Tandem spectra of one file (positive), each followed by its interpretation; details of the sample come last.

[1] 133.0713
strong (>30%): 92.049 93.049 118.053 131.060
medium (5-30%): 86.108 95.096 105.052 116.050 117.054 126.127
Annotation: Small ions: 117.054 C5H9O3+. Retention time: 2 s.

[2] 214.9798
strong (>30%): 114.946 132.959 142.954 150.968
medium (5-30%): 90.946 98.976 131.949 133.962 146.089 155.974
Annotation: Reads as inorganic or metal-containing ion. A better scan would help confirm this. (p = 0.78). Retention time: 5 s.

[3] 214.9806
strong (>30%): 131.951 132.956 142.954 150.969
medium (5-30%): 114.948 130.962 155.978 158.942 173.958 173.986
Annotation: Reads as inorganic or metal-containing ion. (p = 0.80). Retention time: 6 s.

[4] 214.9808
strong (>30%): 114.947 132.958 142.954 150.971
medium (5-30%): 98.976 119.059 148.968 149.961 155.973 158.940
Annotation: Reads as inorganic or metal-containing ion. (p = 0.80). Retention time: 7 s.

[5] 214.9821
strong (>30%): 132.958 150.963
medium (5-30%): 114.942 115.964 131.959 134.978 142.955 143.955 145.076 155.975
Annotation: Reads as inorganic or metal-containing ion. A better scan would help confirm this. (p = 0.78). Retention time: 13 s.

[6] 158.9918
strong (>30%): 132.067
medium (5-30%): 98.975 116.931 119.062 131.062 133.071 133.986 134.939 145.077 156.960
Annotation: Reads as inorganic or metal-containing ion. A better scan would help confirm this. (p = 0.75). Retention time: 20 s.

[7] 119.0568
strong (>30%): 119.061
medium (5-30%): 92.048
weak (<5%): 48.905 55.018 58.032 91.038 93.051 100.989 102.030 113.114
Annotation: Precursor loses NH3 to 102.030. Small ions: 91.038 C3H7O3+. Retention time: 30 s.

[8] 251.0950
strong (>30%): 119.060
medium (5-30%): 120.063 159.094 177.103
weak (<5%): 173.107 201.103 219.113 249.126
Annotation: Candidate ion formulas, none certain: C13H16ClN2O+, score 0.19. Retention time: 30 s.

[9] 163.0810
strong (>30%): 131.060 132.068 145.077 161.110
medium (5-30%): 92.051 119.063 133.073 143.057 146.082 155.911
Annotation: No confident match or formula. Retention time: 32 s.

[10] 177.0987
strong (>30%): 131.061 159.093 [C10H11N2+ loss of H2O]
medium (5-30%): 119.060 [C7H7N2+ loss of C3H6O] 132.068 145.076 [C9H9N2+ loss of CH4O] 160.095
weak (<5%): 133.073 158.084
Annotation: Ion C10H13N2O+, likely [M+H]+ of C10H12N2O; structure open. (p = 0.90). Retention time: 40 s.
Structure candidates for C10H12N2O [M+H]+, most likely first: 3-(1H-benzimidazol-2-yl)propan-1-ol, OCCCc1nc2ccccc2[nH]1 (0.45) | not listed (0.55)

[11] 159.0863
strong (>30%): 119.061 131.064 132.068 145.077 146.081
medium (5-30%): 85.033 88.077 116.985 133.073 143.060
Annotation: Unassigned. Retention time: 42 s.

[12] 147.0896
strong (>30%): 131.062 132.070 147.093 [C9H11N2+ (precursor)]
medium (5-30%): 104.049 [C7H6N+ loss of C2H5N] 119.061 [C7H7N2+ loss of C2H4] 133.072
Annotation: [M+H]+ of C9H10N2; best candidate, uncertain: 2-Ethylbenzimidazole, CCc1nc2ccccc2[nH]1. (p = 0.64). Retention time: 43 s.
Structure candidates for C9H10N2 [M+H]+, most likely first: 2-Ethylbenzimidazole, CCc1nc2ccccc2[nH]1 (0.64) | not listed (0.36)

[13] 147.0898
strong (>30%): 131.061 132.070 147.093 [C9H11N2+ (precursor)]
medium (5-30%): 119.061 [C7H7N2+ loss of C2H4] 133.072
weak (<5%): 104.049
Annotation: [M+H]+ of C9H10N2; best candidate, uncertain: 2-Ethylbenzimidazole, CCc1nc2ccccc2[nH]1. (p = 0.64). Retention time: 44 s.
Structure candidates for C9H10N2 [M+H]+, most likely first: 2-Ethylbenzimidazole, CCc1nc2ccccc2[nH]1 (0.64) | not listed (0.36)

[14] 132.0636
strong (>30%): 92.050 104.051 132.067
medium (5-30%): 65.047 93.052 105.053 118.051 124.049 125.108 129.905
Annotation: Unknown. Retention time: 44 s.

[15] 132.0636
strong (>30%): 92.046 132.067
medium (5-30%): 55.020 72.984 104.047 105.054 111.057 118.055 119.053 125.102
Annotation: Candidate ion formulas, none certain: C5H10NO3+, score 0.10. Retention time: 45 s.

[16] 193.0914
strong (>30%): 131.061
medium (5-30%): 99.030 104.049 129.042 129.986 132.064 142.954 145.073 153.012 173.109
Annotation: Unassigned. Retention time: 46 s.

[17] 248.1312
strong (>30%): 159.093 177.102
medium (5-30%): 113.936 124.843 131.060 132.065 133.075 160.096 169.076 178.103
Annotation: Small ions: 132.065 C5H10NO3+. Retention time: 54 s.

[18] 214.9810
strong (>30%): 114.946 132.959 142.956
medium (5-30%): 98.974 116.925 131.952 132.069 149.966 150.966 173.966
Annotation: Reads as inorganic or metal-containing ion. A better scan would help confirm this. (p = 0.77). Retention time: 60 s.

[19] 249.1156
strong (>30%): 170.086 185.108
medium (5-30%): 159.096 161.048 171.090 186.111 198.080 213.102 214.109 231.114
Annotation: Candidate ion formulas, none certain: C12H17N4S+, score 0.16. Retention time: 63 s.

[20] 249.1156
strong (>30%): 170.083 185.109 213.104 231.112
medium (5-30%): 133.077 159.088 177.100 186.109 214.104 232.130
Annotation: No annotation. Retention time: 65 s.

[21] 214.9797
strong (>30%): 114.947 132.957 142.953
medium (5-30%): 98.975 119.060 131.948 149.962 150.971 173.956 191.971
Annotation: Reads as inorganic or metal-containing ion. A better scan would help confirm this. (p = 0.76). Retention time: 84 s.

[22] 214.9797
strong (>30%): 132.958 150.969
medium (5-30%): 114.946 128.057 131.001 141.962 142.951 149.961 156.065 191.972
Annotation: Reads as inorganic or metal-containing ion. A better scan would help confirm this. (p = 0.73). Retention time: 87 s.

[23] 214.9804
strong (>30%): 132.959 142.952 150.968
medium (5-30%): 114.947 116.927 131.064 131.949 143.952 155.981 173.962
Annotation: Reads as inorganic or metal-containing ion. A better scan would help confirm this. (p = 0.76). Retention time: 102 s.

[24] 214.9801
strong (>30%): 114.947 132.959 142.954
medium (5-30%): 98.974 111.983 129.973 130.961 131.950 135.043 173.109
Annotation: Reads as inorganic or metal-containing ion. A better scan would help confirm this. (p = 0.75). Retention time: 106 s.

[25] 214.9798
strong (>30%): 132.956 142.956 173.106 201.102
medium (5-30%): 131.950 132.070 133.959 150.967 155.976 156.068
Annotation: Reads as inorganic or metal-containing ion. A better scan would help confirm this. (p = 0.76). Retention time: 108 s.

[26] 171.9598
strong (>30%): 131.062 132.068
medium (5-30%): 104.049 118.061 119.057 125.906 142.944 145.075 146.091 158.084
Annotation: No confident match or formula. Retention time: 109 s.

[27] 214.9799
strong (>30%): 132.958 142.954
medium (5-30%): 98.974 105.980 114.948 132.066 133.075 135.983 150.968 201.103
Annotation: Reads as inorganic or metal-containing ion. A better scan would help confirm this. (p = 0.77). Retention time: 109 s.

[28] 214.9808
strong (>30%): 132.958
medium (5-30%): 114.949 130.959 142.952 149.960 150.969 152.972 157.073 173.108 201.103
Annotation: Reads as inorganic or metal-containing ion. A better scan would help confirm this. (p = 0.78). Retention time: 111 s.

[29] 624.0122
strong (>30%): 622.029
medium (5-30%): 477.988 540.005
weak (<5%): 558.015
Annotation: Reads as inorganic or metal-containing ion. A better scan would help confirm this. (p = 0.59). Retention time: 119 s.

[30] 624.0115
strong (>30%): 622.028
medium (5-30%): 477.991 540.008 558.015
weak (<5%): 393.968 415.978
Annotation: Reads as inorganic or metal-containing ion. A better scan would help confirm this. (p = 0.56). Retention time: 130 s.

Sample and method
Acquired on: impact
Study design: Marine sea surface water and sea spray aerosol samples were collected over a period of weeks in a mesocosm-type study (CAICE). Surface water was extracted on C18 or carbon (CARB) solid-phase filters and compared with aerosol samples by LC-MS.
Extract: aerosol headspace collection
Material: sea spray aerosol
Method: injection 10 uL
Project: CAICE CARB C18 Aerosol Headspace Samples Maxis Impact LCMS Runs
